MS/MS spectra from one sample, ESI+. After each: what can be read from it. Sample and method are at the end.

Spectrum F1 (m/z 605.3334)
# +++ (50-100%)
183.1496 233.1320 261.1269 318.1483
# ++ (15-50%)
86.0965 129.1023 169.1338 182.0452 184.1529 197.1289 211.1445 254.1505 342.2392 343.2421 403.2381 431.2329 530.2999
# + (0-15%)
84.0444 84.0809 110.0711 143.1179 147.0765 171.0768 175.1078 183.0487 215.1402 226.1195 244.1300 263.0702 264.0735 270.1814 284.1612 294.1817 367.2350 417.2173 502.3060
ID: Mass differences fit C2H5NO2 to 530.2999. By mass alone: 171.0768 C7H11N2O3+, 169.1338 C9H17N2O+, 147.0765 C5H11N2O3+, 143.1179 C7H15N2O+, 129.1023 C6H13N2O+, 110.0711 C5H8N3+, 86.0965 C5H12N+, 84.0809 C5H10N+, 84.0444 C4H6NO+. RT = 4.1 min

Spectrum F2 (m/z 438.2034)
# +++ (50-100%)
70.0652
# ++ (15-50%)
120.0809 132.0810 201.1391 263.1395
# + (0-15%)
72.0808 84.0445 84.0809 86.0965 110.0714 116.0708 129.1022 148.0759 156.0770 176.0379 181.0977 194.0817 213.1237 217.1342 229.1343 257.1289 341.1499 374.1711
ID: Ion formula probably C24H28N3O5+. Confidence 0.82. RT = 4.1 min.
Peaks: 341.1499: C19H21N2O4+ (loss of C5H7NO); 263.1395: C14H19N2O3+; 257.1289: C15H17N2O2+; 229.1343: C14H17N2O+; 201.1391: C13H17N2+; 181.0977: C9H13N2O2+; 156.0770: C6H10N3O2+; 132.0810: C9H10N+; 120.0809: C8H10N+; 110.0714: C5H8N3+; 86.0965: C5H12N+; 84.0809: C5H10N+; 84.0445: C4H6NO+; 72.0808: C4H10N+; 70.0652: C4H8N+

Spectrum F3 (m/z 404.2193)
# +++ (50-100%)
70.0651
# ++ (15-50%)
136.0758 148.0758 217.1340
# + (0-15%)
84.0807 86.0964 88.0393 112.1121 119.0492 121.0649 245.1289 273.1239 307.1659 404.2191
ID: C21H30N3O5+; most likely C21H29N3O5 as [M+H]+. No structure assigned. Confidence 0.72. RT = 4.0 min.
Peaks: 404.2191: C21H30N3O5+ precursor; 307.1659: C16H23N2O4+ (loss of C5H7NO); 273.1239: C15H17N2O3+; 245.1289: C14H17N2O2+; 217.1340: C13H17N2O+; 148.0758: C9H10NO+; 136.0758: C8H10NO+; 88.0393: C3H6NO2+; 86.0964: C5H12N+; 84.0807: C5H10N+; 70.0651: C4H8N+

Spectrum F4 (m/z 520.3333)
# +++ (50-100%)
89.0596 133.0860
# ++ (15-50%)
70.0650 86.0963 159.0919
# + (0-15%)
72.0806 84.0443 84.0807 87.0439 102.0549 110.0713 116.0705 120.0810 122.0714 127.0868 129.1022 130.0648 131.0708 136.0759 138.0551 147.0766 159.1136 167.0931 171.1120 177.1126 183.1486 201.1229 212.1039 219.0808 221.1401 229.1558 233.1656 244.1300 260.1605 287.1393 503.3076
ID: Ion formula probably C22H50NO12+. Class: Organooxygen compounds. Confidence 0.81. RT = 4.0 min.
Peaks: 219.0808: C16H11O+; 177.1126: C8H17O4+; 89.0596: C4H9O2+; 87.0439: C4H7O2+

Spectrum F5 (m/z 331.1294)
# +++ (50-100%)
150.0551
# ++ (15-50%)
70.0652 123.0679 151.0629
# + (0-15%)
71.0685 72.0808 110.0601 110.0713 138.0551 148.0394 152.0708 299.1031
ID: Candidate ion formulas, none certain: C17H19N2O5+ 0.74. Top candidate: [M+H]+ of C17H18N2O5. Assuming C17H19N2O5+: fragments: 299.1031 C16H15N2O4+, 152.0708 C8H10NO2+, 150.0551 C8H8NO2+, 72.0808 C4H10N+, 70.0652 C4H8N+. RT = 4.0 min

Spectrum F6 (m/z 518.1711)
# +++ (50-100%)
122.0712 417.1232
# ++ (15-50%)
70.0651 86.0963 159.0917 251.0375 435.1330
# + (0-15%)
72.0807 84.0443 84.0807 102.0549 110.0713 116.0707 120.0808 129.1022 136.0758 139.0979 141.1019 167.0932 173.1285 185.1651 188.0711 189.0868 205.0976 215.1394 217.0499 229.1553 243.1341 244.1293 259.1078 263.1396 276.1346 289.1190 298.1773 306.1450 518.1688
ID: Ion formula probably C23H28N5O7S+. Confidence 0.52. RT = 4.1 min.
Peaks: 518.1688: C23H28N5O7S+ precursor; 435.1330: C19H23N4O6S+ (loss of C4H5NO); 417.1232: C19H21N4O5S+; 306.1450: C15H20N3O4+; 276.1346: C14H18N3O3+; 251.0375: C12H11O4S+; 244.1293: C10H18N3O4+; 243.1341: C11H19N2O4+; 229.1553: C11H21N2O3+; 215.1394: C10H19N2O3+; 205.0976: C11H13N2O2+; 188.0711: C11H10NO2+; 185.1651: C10H21N2O+; 167.0932: C7H11N4O+; 159.0917: C10H11N2+; 141.1019: C7H13N2O+; 139.0979: C6H11N4+; 136.0758: C8H10NO+; 129.1022: C6H13N2O+; 122.0712: C6H8N3+; 120.0808: C8H10N+; 86.0963: C5H12N+; 84.0807: C5H10N+; 72.0807: C4H10N+; 70.0651: C4H8N+

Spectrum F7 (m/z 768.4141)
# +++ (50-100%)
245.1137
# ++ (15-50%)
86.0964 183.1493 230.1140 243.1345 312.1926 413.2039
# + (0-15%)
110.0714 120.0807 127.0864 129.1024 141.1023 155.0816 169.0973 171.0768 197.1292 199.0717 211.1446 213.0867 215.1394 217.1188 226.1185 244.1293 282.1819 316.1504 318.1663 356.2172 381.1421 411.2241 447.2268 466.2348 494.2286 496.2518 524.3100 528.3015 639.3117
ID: Ion formula probably C35H58N7O12+. A better scan would help confirm this. Confidence 0.67. RT = 4.0 min.
Peaks: 413.2039: C18H29N4O7+; 282.1819: C14H24N3O3+; 244.1293: C10H18N3O4+; 215.1394: C10H19N2O3+; 211.1446: C11H19N2O2+; 199.0717: C8H11N2O4+; 197.1292: C10H17N2O2+; 183.1493: C10H19N2O+; 171.0768: C7H11N2O3+; 169.0973: C8H13N2O2+; 155.0816: C7H11N2O2+; 141.1023: C7H13N2O+; 129.1024: C6H13N2O+; 120.0807: C8H10N+; 86.0964: C5H12N+

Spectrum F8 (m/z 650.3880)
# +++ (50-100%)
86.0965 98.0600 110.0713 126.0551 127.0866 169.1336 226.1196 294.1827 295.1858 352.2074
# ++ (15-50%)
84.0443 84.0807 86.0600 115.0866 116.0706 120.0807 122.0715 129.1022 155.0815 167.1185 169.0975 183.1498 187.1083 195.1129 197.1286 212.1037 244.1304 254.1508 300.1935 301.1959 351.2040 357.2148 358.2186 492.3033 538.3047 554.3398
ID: Ion formula probably C31H52N7O8+. Confidence 0.54. RT = 4.1 min.
Peaks: 538.3047: C29H40N5O5+; 492.3033: C21H42N5O8+; 300.1935: C15H22N7+; 295.1858: C12H27N2O6+; 254.1508: C12H20N3O3+; 226.1196: C10H16N3O3+; 212.1037: C9H14N3O3+; 197.1286: C10H17N2O2+; 195.1129: C10H15N2O2+; 187.1083: C8H15N2O3+; 183.1498: C10H19N2O+; 169.1336: C9H17N2O+; 169.0975: C8H13N2O2+; 167.1185: C9H15N2O+; 155.0815: C7H11N2O2+; 129.1022: C6H13N2O+; 127.0866: C6H11N2O+; 126.0551: C6H8NO2+; 122.0715: C6H8N3+; 120.0807: C8H10N+; 116.0706: C5H10NO2+; 115.0866: C5H11N2O+; 110.0713: C5H8N3+; 98.0600: C5H8NO+; 86.0965: C5H12N+; 86.0600: C4H8NO+; 84.0807: C5H10N+; 84.0443: C4H6NO+

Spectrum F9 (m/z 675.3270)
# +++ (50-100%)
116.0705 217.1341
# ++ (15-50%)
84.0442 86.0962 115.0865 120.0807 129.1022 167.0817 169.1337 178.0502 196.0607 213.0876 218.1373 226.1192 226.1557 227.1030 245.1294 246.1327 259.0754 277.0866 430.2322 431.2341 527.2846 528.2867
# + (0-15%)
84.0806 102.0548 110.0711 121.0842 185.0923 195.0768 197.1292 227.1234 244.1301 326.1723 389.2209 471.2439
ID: By mass alone: 169.1337 C9H17N2O+, 167.0817 C8H11N2O2+, 129.1022 C6H13N2O+, 120.0807 C8H10N+, 116.0705 C5H10NO2+, 115.0865 C5H11N2O+, 110.0711 C5H8N3+, 102.0548 C4H8NO2+, 86.0962 C5H12N+, 84.0806 C5H10N+, 84.0442 C4H6NO+. RT = 4.1 min

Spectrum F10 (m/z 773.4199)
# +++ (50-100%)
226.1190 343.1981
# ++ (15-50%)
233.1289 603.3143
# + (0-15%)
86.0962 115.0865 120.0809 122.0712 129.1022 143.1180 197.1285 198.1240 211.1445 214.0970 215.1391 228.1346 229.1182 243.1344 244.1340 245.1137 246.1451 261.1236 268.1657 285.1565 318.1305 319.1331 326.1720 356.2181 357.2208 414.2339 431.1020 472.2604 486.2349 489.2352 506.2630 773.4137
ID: C35H58N8NaO10+; most likely C35H58N8O10 as [M+Na]+. No structure assigned. Another ion of the same compound would help confirm this. Confidence 0.78. RT = 4.0 min.
Peaks: 773.4137: C35H58N8NaO10+ precursor; 431.1020: C14H16N8NaO7+; 261.1236: C14H17N2O3+; 244.1340: C15H18NO2+; 233.1289: C13H17N2O2+; 228.1346: C10H18N3O3+; 226.1190: C10H16N3O3+; 215.1391: C10H19N2O3+; 214.0970: C12H12N3O+; 198.1240: C9H16N3O2+; 143.1180: C7H15N2O+; 129.1022: C6H13N2O+; 122.0712: C6H8N3+; 115.0865: C5H11N2O+; 86.0962: C5H12N+

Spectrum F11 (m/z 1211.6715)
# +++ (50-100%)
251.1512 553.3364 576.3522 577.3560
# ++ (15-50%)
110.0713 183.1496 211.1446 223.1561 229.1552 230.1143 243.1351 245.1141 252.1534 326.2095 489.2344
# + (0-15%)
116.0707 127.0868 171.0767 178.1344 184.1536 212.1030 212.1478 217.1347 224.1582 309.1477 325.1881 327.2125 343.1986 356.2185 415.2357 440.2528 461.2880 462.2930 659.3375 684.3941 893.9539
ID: By mass alone: 171.0767 C7H11N2O3+, 116.0707 C5H10NO2+, 110.0713 C5H8N3+. RT = 4.0 min

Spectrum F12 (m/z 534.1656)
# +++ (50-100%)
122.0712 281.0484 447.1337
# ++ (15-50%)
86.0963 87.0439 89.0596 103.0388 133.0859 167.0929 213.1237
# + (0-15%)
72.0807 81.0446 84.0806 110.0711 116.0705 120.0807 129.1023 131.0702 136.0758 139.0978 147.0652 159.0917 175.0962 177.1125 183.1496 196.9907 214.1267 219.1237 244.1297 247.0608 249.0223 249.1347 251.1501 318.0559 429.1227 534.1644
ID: By mass alone: 167.0929 C7H11N4O+, 139.0978 C6H11N4+, 122.0712 C6H8N3+, 120.0807 C8H10N+, 103.0388 C4H7O3+, 89.0596 C4H9O2+, 87.0439 C4H7O2+, 86.0963 C5H12N+, 72.0807 C4H10N+. RT = 4.0 min

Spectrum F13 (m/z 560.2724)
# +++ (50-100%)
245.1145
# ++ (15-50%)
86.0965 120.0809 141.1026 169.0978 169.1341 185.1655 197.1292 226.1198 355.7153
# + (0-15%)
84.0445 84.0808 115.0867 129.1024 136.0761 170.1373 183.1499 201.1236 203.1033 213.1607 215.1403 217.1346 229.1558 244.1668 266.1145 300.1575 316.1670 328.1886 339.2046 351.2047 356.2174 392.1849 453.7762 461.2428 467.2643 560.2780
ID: Ion formula probably C27H38N5O8+. Confidence 0.56. RT = 4.0 min.
Peaks: 560.2780: C27H38N5O8+ precursor; 392.1849: C24H26NO4+; 356.2174: C17H30N3O5+; 266.1145: C12H16N3O4+; 229.1558: C11H21N2O3+; 217.1346: C13H17N2O+; 213.1607: C11H21N2O2+; 197.1292: C10H17N2O2+; 185.1655: C10H21N2O+; 183.1499: C10H19N2O+; 169.1341: C9H17N2O+; 169.0978: C8H13N2O2+; 141.1026: C7H13N2O+; 129.1024: C6H13N2O+; 120.0809: C8H10N+; 115.0867: C5H11N2O+; 86.0965: C5H12N+; 84.0808: C5H10N+

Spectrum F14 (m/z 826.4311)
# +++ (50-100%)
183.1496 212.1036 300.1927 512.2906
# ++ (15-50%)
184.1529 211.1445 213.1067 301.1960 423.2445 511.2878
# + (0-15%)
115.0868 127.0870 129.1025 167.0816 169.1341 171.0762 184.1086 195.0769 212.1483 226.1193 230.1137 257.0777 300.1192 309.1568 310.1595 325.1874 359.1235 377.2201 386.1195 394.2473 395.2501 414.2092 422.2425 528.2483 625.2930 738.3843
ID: C36H60N9O13+; most likely C36H59N9O13 as [M+H]+. No structure assigned. A better scan would help confirm this. Confidence 0.88. RT = 4.1 min.
Peaks: 625.2930: C26H41N8O10+; 359.1235: C18H19N2O6+; 301.1960: C23H25+; 230.1137: C9H16N3O4+; 226.1193: C10H16N3O3+; 212.1036: C9H14N3O3+; 211.1445: C11H19N2O2+; 195.0769: C9H11N2O3+; 184.1086: C8H14N3O2+; 183.1496: C10H19N2O+; 171.0762: C7H11N2O3+; 169.1341: C9H17N2O+; 167.0816: C8H11N2O2+; 129.1025: C6H13N2O+; 127.0870: C6H11N2O+; 115.0868: C5H11N2O+

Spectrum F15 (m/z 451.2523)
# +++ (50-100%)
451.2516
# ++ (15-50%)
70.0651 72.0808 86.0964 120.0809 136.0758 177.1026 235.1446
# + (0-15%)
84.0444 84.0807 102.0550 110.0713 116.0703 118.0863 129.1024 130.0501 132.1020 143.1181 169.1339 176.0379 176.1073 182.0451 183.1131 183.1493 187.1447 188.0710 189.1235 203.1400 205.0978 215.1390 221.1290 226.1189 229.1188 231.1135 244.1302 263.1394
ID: By mass alone: 169.1339 C9H17N2O+, 143.1181 C7H15N2O+, 136.0758 C8H10NO+, 132.1020 C6H14NO2+, 130.0501 C5H8NO3+, 129.1024 C6H13N2O+, 120.0809 C8H10N+, 118.0863 C5H12NO2+, 116.0703 C5H10NO2+, 110.0713 C5H8N3+, 102.0550 C4H8NO2+, 86.0964 C5H12N+, 84.0807 C5H10N+, 84.0444 C4H6NO+, 72.0808 C4H10N+, 70.0651 C4H8N+. Candidate ion formulas, none certain: C17H35N6O8+ 0.12. RT = 4.0 min

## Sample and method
Sample origin: Escherichia coli
MS platform: Orbitrap ID-X
This injection: extract: XAD resin; method: Orbitrap ID-X LC-MS/MS
Title: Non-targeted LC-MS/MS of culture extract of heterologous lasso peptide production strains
